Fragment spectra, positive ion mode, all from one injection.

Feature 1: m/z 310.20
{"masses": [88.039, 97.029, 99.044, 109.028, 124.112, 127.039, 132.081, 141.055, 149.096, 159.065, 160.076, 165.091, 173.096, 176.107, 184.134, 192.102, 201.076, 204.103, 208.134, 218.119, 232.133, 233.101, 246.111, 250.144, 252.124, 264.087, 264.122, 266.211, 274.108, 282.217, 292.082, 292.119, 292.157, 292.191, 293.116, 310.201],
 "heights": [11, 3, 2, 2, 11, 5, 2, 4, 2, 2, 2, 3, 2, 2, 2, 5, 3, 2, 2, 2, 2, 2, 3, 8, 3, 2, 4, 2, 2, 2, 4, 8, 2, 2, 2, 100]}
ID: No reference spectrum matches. No formula scored well. By mass alone: 149.096 C10H13O+, 141.055 C7H9O3+, 132.081 C9H10N+, 127.039 C6H7O3+, 124.112 C8H14N+, 109.028 C6H5O2+, 99.044 C5H7O2+, 97.029 C5H5O2+, 88.039 C3H6NO2+. tR 2.9 min.

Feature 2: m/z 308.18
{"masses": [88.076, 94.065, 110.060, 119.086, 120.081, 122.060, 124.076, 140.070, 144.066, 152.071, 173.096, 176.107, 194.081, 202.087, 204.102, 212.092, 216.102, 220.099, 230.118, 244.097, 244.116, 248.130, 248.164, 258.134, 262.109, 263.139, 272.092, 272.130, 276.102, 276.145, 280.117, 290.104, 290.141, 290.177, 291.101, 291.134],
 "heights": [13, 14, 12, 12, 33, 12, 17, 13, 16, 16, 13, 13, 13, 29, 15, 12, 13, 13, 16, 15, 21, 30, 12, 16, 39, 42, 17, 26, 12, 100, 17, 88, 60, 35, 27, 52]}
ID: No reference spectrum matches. No formula scored well. By mass alone: 124.076 C7H10NO+, 122.060 C7H8NO+, 120.081 C8H10N+, 119.086 C9H11+, 110.060 C6H8NO+, 94.065 C6H8N+, 88.076 C4H10NO+. tR 2.9 min.

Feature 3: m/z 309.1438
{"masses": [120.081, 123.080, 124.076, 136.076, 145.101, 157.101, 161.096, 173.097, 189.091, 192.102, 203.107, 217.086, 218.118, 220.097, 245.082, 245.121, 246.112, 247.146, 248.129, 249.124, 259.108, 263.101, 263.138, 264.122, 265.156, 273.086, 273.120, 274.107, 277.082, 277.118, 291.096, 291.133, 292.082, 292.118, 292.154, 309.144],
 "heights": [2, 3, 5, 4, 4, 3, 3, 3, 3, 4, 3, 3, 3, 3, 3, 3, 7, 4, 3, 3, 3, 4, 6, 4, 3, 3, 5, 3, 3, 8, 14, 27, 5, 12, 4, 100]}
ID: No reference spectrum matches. No formula scored well. By mass alone: 157.101 C12H13+, 145.101 C11H13+, 136.076 C8H10NO+, 124.076 C7H10NO+, 120.081 C8H10N+. tR 2.9 min.

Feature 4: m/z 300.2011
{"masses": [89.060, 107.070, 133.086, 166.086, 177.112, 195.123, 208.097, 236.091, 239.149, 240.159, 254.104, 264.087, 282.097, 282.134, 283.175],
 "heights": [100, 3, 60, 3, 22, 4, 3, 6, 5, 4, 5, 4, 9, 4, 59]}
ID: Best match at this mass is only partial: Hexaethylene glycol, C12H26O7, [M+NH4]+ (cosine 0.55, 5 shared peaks). No formula scored well. By mass alone: 89.060 C4H9O2+. tR 2.9 min.

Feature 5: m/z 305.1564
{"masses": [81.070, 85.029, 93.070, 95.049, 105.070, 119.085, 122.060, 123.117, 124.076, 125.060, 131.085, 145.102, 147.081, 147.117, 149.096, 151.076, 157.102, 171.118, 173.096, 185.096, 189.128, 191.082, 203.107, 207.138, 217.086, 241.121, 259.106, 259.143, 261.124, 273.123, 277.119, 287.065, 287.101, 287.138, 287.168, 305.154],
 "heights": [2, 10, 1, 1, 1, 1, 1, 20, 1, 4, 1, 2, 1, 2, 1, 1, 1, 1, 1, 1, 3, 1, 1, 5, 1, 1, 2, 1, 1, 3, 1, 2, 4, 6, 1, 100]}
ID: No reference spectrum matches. No formula scored well. By mass alone: 171.118 C13H15+, 157.102 C12H13+, 147.117 C11H15+, 145.102 C11H13+, 125.060 C7H9O2+, 123.117 C9H15+, 85.029 C4H5O2+, 81.070 C6H9+. tR 2.9 min.

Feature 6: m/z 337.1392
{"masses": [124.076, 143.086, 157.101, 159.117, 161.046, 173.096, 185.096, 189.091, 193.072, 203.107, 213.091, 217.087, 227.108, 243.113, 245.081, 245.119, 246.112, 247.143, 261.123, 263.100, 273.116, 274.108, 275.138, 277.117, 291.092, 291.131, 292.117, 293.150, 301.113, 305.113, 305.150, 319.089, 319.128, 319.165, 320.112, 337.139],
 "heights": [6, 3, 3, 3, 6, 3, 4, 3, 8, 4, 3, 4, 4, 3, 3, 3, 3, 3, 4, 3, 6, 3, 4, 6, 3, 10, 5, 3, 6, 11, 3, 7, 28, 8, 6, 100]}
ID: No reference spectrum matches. No formula scored well. By mass alone: 159.117 C12H15+, 143.086 C11H11+, 124.076 C7H10NO+. tR 2.9 min.

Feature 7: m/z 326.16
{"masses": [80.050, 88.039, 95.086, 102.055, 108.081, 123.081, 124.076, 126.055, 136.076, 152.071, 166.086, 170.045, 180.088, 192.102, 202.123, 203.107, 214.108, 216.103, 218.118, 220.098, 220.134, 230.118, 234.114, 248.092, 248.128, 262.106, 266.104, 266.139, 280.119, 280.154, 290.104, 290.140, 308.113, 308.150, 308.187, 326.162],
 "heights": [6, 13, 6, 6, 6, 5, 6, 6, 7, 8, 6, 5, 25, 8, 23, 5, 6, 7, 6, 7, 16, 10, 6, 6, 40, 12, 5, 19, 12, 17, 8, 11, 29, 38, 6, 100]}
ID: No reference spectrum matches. No formula scored well. By mass alone: 152.071 C8H10NO2+, 136.076 C8H10NO+, 126.055 C6H8NO2+, 124.076 C7H10NO+, 123.081 C8H11O+, 108.081 C7H10N+, 102.055 C4H8NO2+, 95.086 C7H11+, 88.039 C3H6NO2+, 80.050 C5H6N+. tR 2.9 min.

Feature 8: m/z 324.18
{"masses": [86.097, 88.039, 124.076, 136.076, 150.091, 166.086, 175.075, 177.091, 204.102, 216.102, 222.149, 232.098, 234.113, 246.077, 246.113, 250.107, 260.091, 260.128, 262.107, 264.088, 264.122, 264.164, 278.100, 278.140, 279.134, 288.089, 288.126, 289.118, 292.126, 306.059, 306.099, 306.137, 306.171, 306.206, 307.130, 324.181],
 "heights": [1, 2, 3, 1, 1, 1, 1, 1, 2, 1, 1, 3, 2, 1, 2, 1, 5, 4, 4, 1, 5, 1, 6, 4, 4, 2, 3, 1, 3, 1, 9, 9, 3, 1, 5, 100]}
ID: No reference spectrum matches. No formula scored well. By mass alone: 136.076 C8H10NO+, 124.076 C7H10NO+, 88.039 C3H6NO2+, 86.097 C5H12N+. tR 2.9 min.

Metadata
Source given for the study: environmental samples
MS platform: Q Exactive
Method: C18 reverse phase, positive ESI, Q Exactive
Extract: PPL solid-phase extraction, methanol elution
Material: seawater dissolved organic matter
Dataset: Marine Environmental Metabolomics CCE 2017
